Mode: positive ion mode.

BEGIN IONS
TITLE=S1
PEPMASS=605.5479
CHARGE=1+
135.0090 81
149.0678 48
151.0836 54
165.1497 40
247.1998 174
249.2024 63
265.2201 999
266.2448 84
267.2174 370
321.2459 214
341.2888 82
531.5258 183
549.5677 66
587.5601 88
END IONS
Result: Composition C39H73O4+; not identified further. A better scan would help confirm this. RT = 64.4 min

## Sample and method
Organism: Homo sapiens
MS platform: LTQ Orbitrap Velos
Preparation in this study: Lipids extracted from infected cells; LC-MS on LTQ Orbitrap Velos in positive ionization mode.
Run details: treatment: icSARS-CoV infection; time: 72 h post-infection; dose: MOI 5; method: lipidomics, positive ionization, LTQ Orbitrap Velos; material: cells; strain: 2B4
Data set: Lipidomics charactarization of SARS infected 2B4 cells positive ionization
